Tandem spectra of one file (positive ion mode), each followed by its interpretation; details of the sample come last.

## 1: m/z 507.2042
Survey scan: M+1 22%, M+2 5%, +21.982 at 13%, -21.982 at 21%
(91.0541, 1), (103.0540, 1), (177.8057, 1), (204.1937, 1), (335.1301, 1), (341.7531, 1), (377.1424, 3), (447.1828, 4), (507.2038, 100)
Ion formula probably C20H36NaO13+. (p = 0.65). Retention time: 4.8 min. Collision energy 60.
Annotated peaks: 91.0541 = C7H7+; 103.0540 = C8H7+; 335.1301 = C12H24NaO9+; 377.1424 = C14H26NaO10+; 447.1828 = C18H32NaO11+ (C2H4O2 lost); 507.2038 = C20H36NaO13+ precursor

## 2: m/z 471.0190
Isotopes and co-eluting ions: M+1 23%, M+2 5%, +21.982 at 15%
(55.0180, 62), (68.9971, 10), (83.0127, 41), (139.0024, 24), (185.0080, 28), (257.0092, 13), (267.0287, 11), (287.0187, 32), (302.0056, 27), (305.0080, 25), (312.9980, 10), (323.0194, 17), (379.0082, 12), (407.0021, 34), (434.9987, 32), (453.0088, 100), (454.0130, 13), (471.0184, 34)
Likely formula C21H10O13 ([M+H]+, ion C21H11O13+). (p = 0.99). Retention time: 4.4 min. Collision energy 60.
Annotated peaks: 68.9971 = C3HO2+; 471.0184 = C21H11O13+ precursor
Chance of each structure for C21H10O13 [M+H]+: Valoneic acid dilactone, O=C(O)c1cc(O)c(O)c(O)c1Oc1cc2c(=O)oc3c(O)c(O)cc4c(=O)oc(c1O)c2c34 (0.10); something else (0.90)

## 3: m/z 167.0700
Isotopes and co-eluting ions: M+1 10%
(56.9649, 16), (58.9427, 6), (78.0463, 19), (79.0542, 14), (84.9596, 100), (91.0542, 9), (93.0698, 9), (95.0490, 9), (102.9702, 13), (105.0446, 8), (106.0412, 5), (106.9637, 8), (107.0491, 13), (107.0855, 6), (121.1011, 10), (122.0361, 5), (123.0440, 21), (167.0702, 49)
Composition C9H11O3+; not identified further. Some main peaks are unassigned, so the spectrum may be mixed. Retention time: 5.0 min. Collision energy 60.

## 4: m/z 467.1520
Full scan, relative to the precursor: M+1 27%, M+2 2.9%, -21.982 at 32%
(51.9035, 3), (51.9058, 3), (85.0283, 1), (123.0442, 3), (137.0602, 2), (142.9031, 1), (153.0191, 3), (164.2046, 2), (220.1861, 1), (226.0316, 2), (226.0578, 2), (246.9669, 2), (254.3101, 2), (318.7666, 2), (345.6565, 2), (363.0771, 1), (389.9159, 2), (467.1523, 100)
Composition C20H28NaO11+; not identified further. Another ion of the same compound would help confirm this. Retention time: 4.5 min. Collision energy 60.

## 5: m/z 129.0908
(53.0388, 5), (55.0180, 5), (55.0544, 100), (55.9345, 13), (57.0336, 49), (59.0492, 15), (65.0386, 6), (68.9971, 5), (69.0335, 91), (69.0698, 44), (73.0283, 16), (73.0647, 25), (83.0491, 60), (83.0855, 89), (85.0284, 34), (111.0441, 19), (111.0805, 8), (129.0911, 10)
Likely formula C7H12O2 ([M+H]+, ion C7H13O2+). This scan alone may not settle the call. (p = 0.89) The spectrum may be mixed. Retention time: 4.5 min. Collision energy 60.
Annotated peaks: 53.0388 = C4H5+ (C3H8O2 lost); 55.0180 = C3H3O+ (C4H10O lost); 55.0544 = C4H7+ (C3H6O2 lost); 57.0336 = C3H5O+ (C4H8O lost); 59.0492 = C3H7O+ (C4H6O lost); 65.0386 = C5H5+ (C2H8O2 lost); 69.0335 = C4H5O+ (C3H8O lost); 69.0698 = C5H9+ (C2H4O2 lost); 73.0283 = C3H5O2+ (C4H8 lost); 73.0647 = C4H9O+ (C3H4O lost); 83.0491 = C5H7O+ (C2H6O lost); 83.0855 = C6H11+ (CH2O2 lost); 85.0284 = C4H5O2+ (C3H8 lost); 111.0805 = C7H11O+ (H2O lost); 129.0911 = C7H13O2+ precursor

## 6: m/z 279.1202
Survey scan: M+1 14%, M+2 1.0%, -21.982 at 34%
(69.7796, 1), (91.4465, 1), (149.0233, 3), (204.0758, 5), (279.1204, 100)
Likely formula C13H20O5 ([M+Na]+, ion C13H20NaO5+). Another ion of the same compound would help confirm this. (p = 0.93). Retention time: 4.6 min. Collision energy 60.
Annotated peaks: 149.0233 = C8H5O3+; 204.0758 = C10H13NaO3+•; 279.1204 = C13H20NaO5+ precursor

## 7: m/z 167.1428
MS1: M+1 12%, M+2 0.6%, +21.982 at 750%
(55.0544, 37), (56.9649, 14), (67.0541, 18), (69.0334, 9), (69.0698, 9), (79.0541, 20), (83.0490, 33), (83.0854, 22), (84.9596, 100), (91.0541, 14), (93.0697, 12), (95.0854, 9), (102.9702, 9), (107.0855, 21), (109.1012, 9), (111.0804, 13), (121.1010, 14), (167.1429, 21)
Ion formula probably C11H19O+. (p = 0.66). Retention time: 4.8 min. Collision energy 60.
Annotated peaks: 55.0544 = C4H7+; 67.0541 = C5H7+; 69.0334 = C4H5O+ (C7H14 lost); 69.0698 = C5H9+ (C6H10O lost); 79.0541 = C6H7+ (C5H12O lost); 83.0490 = C5H7O+ (C6H12 lost); 83.0854 = C6H11+ (C5H8O lost); 91.0541 = C7H7+ (C4H12O lost); 93.0697 = C7H9+ (C4H10O lost); 95.0854 = C7H11+ (C4H8O lost); 107.0855 = C8H11+ (C3H8O lost); 109.1012 = C8H13+ (C3H6O lost); 111.0804 = C7H11O+ (C4H8 lost); 121.1010 = C9H13+ (C2H6O lost); 167.1429 = C11H19O+ precursor

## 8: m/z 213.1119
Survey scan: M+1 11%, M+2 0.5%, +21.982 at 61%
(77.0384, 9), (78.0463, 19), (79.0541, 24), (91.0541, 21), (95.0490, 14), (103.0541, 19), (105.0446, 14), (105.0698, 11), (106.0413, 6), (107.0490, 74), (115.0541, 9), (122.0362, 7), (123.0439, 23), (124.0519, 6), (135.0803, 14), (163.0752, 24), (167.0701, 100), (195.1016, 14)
Tentatively 4-(3-hydroxypropyl)-2,6-dimethoxyphenol, COc1cc(CCCO)cc(OC)c1O (C11H16O4, [M+H]+). (p = 0.62). Retention time: 5.0 min. Collision energy 60.
Annotated peaks: 77.0384 = C6H5+; 78.0463 = C6H6+•; 79.0541 = C6H7+; 91.0541 = C7H7+; 95.0490 = C6H7O+; 103.0541 = C8H7+; 105.0698 = C8H9+; 107.0490 = C7H7O+; 115.0541 = C9H7+ (C2H10O4 lost); 123.0439 = C7H7O2+ (C4H10O2 lost); 135.0803 = C9H11O+ (C2H6O3 lost); 163.0752 = C10H11O2+ (CH6O2 lost); 167.0701 = C9H11O3+ (C2H6O lost); 195.1016 = C11H15O3+ (H2O lost)
Chance of each structure for C11H16O4 [M+H]+: 4-(3-hydroxypropyl)-2,6-dimethoxyphenol, COc1cc(CCCO)cc(OC)c1O (0.62); something else (0.38)

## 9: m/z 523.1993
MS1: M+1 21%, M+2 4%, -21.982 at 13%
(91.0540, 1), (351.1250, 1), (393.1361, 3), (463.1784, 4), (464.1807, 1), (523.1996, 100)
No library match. Ranked ion formulas (unconfirmed): C20H36NaO14+ (88% of fragment height). If right, neutral C20H36O14, [M+Na]+. If C20H36NaO14+: assigned ions: 463.1784 C18H32NaO12+, 393.1361 C14H26NaO11+, 351.1250 C12H24NaO10+, 91.0540 C7H7+. Precursor loses C2H4O2 to 463.1784. Retention time: 4.6 min. Collision energy 60.

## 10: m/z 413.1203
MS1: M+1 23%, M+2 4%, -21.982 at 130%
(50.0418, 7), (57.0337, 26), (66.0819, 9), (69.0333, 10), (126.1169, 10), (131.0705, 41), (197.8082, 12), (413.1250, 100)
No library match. Ranked ion formulas (unconfirmed): C20H22NaO8+ (55% of fragment height). By mass alone: 131.0705 C6H11O3+, 69.0333 C4H5O+, 57.0337 C3H5O+. Retention time: 4.9 min. Collision energy 60.

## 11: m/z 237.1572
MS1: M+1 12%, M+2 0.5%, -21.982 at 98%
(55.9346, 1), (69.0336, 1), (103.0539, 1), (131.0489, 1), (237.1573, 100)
Composition C11H22N2NaO2+; not identified further. Another ion of the same compound would help confirm this. Retention time: 5.0 min. Collision energy 60.

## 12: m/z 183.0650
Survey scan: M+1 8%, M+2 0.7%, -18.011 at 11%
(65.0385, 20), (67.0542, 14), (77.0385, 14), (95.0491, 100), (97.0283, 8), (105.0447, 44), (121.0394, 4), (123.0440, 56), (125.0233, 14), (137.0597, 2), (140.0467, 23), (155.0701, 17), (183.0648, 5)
Likely Syringaldehyde, COc1cc(C=O)cc(OC)c1O (C9H10O4, [M+H]+). (p = 0.75). Retention time: 4.7 min. Collision energy 60.
Annotated peaks: 65.0385 = C5H5+; 67.0542 = C5H7+; 77.0385 = C6H5+ phenyl; 95.0491 = C6H7O+ (C3H4O3 lost); 97.0283 = C5H5O2+ (C4H6O2 lost); 123.0440 = C7H7O2+ (C2H4O2 lost); 125.0233 = C6H5O3+ (C3H6O lost); 140.0467 = C7H8O3+•; 155.0701 = C8H11O3+ (CO lost); 183.0648 = C9H11O4+ precursor
Chance of each structure for C9H10O4 [M+H]+: Syringaldehyde, COc1cc(C=O)cc(OC)c1O (0.75); something else (0.25)

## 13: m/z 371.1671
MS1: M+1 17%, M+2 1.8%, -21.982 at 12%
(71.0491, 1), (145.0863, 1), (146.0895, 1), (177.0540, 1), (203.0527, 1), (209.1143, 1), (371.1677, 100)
Ion formula probably C16H28NaO8+. (p = 0.83). Retention time: 4.5 min. Collision energy 60.
Annotated peaks: 71.0491 = C4H7O+; 145.0863 = C7H13O3+; 177.0540 = C10H9O3+; 203.0527 = C6H12NaO6+; 209.1143 = C10H18NaO3+; 371.1677 = C16H28NaO8+ precursor

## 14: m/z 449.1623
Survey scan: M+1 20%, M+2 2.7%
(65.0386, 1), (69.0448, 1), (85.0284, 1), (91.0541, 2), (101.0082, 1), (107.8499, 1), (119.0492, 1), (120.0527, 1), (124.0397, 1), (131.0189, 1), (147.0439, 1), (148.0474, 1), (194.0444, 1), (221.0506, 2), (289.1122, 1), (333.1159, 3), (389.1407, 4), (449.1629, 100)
Ion formula probably C17H30NaO12+. (p = 0.60). Retention time: 4.4 min. Collision energy 60.
Annotated peaks: 65.0386 = C5H5+; 85.0284 = C4H5O2+; 91.0541 = C7H7+; 119.0492 = C8H7O+; 147.0439 = C9H7O2+; 289.1122 = C9H21O10+; 333.1159 = C12H22NaO9+; 389.1407 = C15H26NaO10+ (C2H4O2 lost); 449.1629 = C17H30NaO12+ precursor

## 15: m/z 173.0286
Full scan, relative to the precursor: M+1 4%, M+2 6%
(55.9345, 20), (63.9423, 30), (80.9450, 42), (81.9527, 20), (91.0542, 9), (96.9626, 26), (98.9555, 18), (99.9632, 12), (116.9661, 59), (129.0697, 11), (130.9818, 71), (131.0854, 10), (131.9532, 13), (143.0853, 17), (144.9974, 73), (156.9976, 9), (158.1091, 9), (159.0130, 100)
Reads as inorganic or metal-containing ion. (p = 0.80). Retention time: 4.4 min. Collision energy 60.

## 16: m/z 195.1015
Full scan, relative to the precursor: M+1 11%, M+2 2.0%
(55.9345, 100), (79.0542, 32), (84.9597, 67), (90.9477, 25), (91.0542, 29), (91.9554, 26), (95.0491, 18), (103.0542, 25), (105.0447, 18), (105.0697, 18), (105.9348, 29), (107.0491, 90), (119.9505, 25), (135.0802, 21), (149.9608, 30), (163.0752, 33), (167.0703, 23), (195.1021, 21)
Ion formula probably C11H15O3+. Some main peaks are unassigned, so the spectrum may be mixed. Retention time: 5.0 min. Collision energy 60.

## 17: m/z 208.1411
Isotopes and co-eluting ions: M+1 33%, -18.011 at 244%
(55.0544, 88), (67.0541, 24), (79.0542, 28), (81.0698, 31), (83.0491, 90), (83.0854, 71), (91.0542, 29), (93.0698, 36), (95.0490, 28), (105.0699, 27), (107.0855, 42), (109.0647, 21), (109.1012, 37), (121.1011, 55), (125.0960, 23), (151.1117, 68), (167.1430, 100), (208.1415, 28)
Likely formula C13H20O3 ([M+H-H2O]+, ion C13H19O2+). The selected precursor is its M+1 isotope peak. (p = 0.76). Retention time: 4.8 min. Collision energy 60.

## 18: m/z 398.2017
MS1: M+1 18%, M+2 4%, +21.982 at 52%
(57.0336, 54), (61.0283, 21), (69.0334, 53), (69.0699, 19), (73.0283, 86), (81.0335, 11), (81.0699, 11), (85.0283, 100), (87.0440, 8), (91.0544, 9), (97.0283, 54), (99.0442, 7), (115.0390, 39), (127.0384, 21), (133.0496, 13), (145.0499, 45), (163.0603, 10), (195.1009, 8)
[M+NH4]+ of C16H28O10; a weak lead is C=C(C)CCOC1OC(COC2OCC(O)C(O)C2O)C(O)C(O)C1O or something close to it. (p = 0.52). Retention time: 4.5 min. Collision energy 60.
Annotated peaks: 57.0336 = C3H5O+; 61.0283 = C2H5O2+; 69.0334 = C4H5O+; 69.0699 = C5H9+; 73.0283 = C3H5O2+; 81.0335 = C5H5O+; 81.0699 = C6H9+; 85.0283 = C4H5O2+; 87.0440 = C4H7O2+; 91.0544 = C7H7+; 97.0283 = C5H5O2+; 99.0442 = C5H7O2+; 115.0390 = C5H7O3+; 127.0384 = C6H7O3+; 133.0496 = C5H9O4+; 145.0499 = C6H9O4+; 163.0603 = C6H11O5+; 195.1009 = C11H15O3+

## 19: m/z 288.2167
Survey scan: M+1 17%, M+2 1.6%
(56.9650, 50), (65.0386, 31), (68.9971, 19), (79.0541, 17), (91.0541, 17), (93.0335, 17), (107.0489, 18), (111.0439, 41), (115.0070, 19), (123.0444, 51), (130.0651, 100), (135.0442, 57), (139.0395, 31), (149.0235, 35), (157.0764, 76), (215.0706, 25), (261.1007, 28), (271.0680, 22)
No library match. Formula: undetermined. By mass alone: 79.0541 C6H7+, 65.0386 C5H5+. Retention time: 4.6 min. Collision energy 60.

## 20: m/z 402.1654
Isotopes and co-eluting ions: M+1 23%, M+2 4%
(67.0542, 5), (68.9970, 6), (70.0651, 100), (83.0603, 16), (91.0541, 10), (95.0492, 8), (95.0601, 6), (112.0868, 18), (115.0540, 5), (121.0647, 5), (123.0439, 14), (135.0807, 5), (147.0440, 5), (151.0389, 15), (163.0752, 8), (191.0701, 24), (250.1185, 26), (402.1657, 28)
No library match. Ranked ion formulas (unconfirmed): C20H24N3O6+ (100% of fragment height). If right, neutral C20H23N3O6, [M+H]+. If C20H24N3O6+: peaks explained: 250.1185 C12H16N3O3+, 191.0701 C11H11O3+, 163.0752 C10H11O2+, 151.0389 C8H7O3+, 147.0440 C9H7O2+, 135.0807 C9H11O+, 123.0439 C7H7O2+, 121.0647 C8H9O+, 115.0540 C9H7+, 112.0868 C5H10N3+, 95.0601 C5H7N2+, 95.0492 C6H7O+, 91.0541 C7H7+, 83.0603 C4H7N2+, 70.0651 C4H8N+, 68.9970 C3HO2+, 67.0542 C5H7+. Retention time: 4.7 min. Collision energy 60.

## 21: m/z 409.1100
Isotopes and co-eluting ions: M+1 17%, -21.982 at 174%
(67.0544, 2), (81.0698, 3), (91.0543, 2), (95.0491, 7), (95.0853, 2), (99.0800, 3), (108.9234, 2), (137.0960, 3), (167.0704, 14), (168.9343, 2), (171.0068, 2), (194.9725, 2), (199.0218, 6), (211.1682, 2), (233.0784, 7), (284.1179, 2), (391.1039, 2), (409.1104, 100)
Ion formula probably C17H22NaO10+. (p = 0.63). Retention time: 4.3 min. Collision energy 60.
Annotated peaks: 67.0544 = C5H7+; 81.0698 = C6H9+; 91.0543 = C7H7+; 95.0491 = C6H7O+; 95.0853 = C7H11+; 99.0800 = C6H11O+; 137.0960 = C9H13O+; 167.0704 = C9H11O3+; 199.0218 = C6H8NaO6+; 233.0784 = C11H14NaO4+; 409.1104 = C17H22NaO10+ precursor

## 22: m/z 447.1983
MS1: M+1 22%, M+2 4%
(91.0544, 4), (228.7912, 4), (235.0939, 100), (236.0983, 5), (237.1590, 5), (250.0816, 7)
Tentatively 4-(3-hydroxypropyl)-2,6-dimethoxyphenol, COc1cc(CCCO)cc(OC)c1O (C11H16O4, [2M+Na]+). Another ion of the same compound would help confirm this. (p = 0.62). Retention time: 5.0 min. Collision energy 60.
Annotated peaks: 235.0939 = C11H16NaO4+

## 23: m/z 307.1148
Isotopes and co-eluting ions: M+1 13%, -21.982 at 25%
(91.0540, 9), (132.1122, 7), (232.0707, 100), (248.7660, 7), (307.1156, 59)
Ion formula probably C14H20NaO6+. (p = 0.89). Retention time: 5.0 min. Collision energy 60.
Annotated peaks: 91.0540 = C7H7+; 232.0707 = C11H13NaO4+•; 307.1156 = C14H20NaO6+ precursor

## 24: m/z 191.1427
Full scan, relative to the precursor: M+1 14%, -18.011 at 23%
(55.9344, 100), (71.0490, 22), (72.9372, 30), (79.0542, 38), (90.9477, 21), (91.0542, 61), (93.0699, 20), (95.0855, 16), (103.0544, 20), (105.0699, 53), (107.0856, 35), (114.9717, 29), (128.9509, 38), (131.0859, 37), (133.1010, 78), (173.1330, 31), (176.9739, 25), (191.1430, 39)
Composition C13H19O+; not identified further. (p = 1.00). Retention time: 4.3 min. Collision energy 60.
Annotated peaks: 71.0490 = C4H7O+; 79.0542 = C6H7+; 91.0542 = C7H7+; 93.0699 = C7H9+ (C6H10O lost); 95.0855 = C7H11+ (C6H8O lost); 103.0544 = C8H7+ (C5H12O lost); 105.0699 = C8H9+ (C5H10O lost); 107.0856 = C8H11+ (C5H8O lost); 131.0859 = C10H11+ (C3H8O lost); 133.1010 = C10H13+ (C3H6O lost); 173.1330 = C13H17+ (H2O lost); 191.1430 = C13H19O+ precursor

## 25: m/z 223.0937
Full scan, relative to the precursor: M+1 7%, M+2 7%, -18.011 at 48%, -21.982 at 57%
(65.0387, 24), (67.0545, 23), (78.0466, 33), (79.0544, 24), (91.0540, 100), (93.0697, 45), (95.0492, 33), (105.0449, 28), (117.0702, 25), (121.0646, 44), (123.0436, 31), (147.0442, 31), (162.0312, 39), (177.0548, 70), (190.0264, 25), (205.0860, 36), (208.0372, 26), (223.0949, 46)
Likely formula C10H16O4 ([M+Na]+, ion C10H16NaO4+). This scan alone may not settle the call. (p = 0.77). Retention time: 4.5 min. Collision energy 60.
Annotated peaks: 65.0387 = C5H5+; 67.0545 = C5H7+; 78.0466 = C6H6+•; 79.0544 = C6H7+; 91.0540 = C7H7+; 93.0697 = C7H9+; 95.0492 = C6H7O+; 117.0702 = C9H9+; 121.0646 = C8H9O+; 123.0436 = C7H7O2+; 223.0949 = C10H16NaO4+ precursor

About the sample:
Organism: Quercus ilex
Mass spectrometer: Thermo Q Exactive Orbitrap
Material: leaf
Time: day 12
Treatment: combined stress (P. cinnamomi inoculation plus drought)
Method: positive mode
Sample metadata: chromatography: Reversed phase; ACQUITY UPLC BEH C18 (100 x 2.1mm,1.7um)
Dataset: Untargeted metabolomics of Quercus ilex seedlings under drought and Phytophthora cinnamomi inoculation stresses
